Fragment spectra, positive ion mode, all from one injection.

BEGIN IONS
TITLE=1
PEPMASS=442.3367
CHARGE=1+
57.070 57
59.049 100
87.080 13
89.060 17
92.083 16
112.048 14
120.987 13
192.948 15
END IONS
No confident match or formula. It comes off at 645 s. Energy setting: 40.

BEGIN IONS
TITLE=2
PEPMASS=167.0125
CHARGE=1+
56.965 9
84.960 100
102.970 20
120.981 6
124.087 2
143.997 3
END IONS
Likely inorganic or metal-containing ion. (p = 0.80). It comes off at 645 s. Energy setting: 40.

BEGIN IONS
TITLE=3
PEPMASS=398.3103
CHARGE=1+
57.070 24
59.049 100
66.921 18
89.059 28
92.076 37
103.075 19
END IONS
No confident match or formula. It comes off at 646 s. Energy setting: 40.

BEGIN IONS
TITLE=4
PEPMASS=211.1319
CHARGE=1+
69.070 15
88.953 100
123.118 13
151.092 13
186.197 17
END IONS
Best ion formula, uncertain: C12H19O3+. This scan alone may not settle the call. Much of the strong signal is not assigned to this ion. It comes off at 647 s. Energy setting: 40.

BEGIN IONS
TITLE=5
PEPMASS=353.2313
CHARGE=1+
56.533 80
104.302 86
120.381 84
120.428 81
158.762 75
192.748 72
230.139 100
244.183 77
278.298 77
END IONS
Ion formula C20H33O5+; adduct and structure open. This scan alone may not settle the call. Much of the strong signal is not assigned to this ion. It comes off at 648 s. Energy setting: 40.

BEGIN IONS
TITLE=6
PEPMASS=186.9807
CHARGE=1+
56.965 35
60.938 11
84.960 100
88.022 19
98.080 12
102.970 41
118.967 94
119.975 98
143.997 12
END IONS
Likely inorganic or metal-containing ion. (p = 0.80). It comes off at 649 s. Energy setting: 40.

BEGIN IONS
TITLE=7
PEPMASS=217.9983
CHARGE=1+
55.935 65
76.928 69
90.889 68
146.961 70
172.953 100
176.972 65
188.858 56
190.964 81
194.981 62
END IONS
Likely inorganic or metal-containing ion. (p = 0.80). It comes off at 649 s. Energy setting: 40.

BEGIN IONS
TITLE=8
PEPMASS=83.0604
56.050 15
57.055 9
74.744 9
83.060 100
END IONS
Ion formula C4H7N2+; adduct and structure open. This scan alone may not settle the call. It comes off at 649 s. Energy setting: 40.

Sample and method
Organism or sample type: Canis lupus familiaris
Instrument: Thermo Q Exactive Orbitrap
Material: serum
Run details: chromatography: Reversed phase; ACE Excel 2 C18-PFP (100 x 2.1mm, 2um)
Data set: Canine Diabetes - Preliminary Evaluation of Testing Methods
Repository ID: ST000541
